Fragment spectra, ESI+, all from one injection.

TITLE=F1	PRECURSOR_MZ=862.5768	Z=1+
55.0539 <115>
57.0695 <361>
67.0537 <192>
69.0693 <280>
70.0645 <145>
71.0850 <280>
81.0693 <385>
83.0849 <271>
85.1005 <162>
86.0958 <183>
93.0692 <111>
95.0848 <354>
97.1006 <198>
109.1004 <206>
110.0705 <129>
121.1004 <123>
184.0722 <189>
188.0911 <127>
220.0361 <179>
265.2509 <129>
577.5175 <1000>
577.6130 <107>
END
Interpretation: Composition C45H85NO12P+; not identified further. Another ion of the same compound would help confirm this. Elutes at 14.2 min.
Fragment ions: 55.0539 = C4H7+ | 57.0695 = C4H9+ | 67.0537 = C5H7+ | 69.0693 = C5H9+ | 70.0645 = C4H8N+ | 71.0850 = C5H11+ | 81.0693 = C6H9+ | 83.0849 = C6H11+ | 85.1005 = C6H13+ | 86.0958 = C5H12N+ | 93.0692 = C7H9+ | 95.0848 = C7H11+ | 97.1006 = C7H13+ | 109.1004 = C8H13+ | 121.1004 = C9H13+ | 184.0722 = C5H15NO4P+ | 188.0911 = C8H14NO4+ | 220.0361 = C7H11NO5P+ | 265.2509 = C18H33O+

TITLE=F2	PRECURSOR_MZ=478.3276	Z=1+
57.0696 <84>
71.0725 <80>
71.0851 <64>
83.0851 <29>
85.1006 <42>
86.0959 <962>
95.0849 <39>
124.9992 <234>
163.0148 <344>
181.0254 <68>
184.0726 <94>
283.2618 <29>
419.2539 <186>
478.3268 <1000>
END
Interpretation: Tentatively the lipid LPC 16:0 (C24H50NO7P, [M+H-H2O]+). Elutes at 14.2 min.
Fragment ions: 57.0696 = C4H9+ | 71.0851 = C5H11+ | 85.1006 = C6H13+ | 86.0959 = C5H12N+ | 95.0849 = C7H11+ | 124.9992 = C2H6O4P+ | 163.0148 = C5H8O4P+ | 181.0254 = C5H10O5P+ | 184.0726 = C5H15NO4P+ | 419.2539 = C21H40O6P+ | 478.3268 = C24H49NO6P+ (precursor)

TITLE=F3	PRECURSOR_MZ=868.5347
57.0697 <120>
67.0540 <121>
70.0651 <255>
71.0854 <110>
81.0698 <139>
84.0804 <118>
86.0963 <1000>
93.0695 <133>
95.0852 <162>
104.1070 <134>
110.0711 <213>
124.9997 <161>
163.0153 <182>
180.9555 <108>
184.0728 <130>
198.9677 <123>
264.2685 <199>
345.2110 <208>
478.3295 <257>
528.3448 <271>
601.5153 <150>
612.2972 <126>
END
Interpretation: Small ions: 95.0852 C7H11+, 93.0695 C7H9+, 86.0963 C5H12N+, 84.0804 C5H10N+, 81.0698 C6H9+, 71.0854 C5H11+, 70.0651 C4H8N+, 67.0540 C5H7+, 57.0697 C4H9+. Commonly read as 70.0651 (proline immonium), though other structures fit. No confident formula. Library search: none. Elutes at 14.2 min.

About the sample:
Mass spectrometer: Orbitrap Fusion Lumos
Study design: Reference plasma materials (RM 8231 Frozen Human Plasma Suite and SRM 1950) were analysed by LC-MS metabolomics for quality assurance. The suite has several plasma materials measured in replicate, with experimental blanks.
Run details: run type: blank; method: C18 HSS T3, positive mode
Data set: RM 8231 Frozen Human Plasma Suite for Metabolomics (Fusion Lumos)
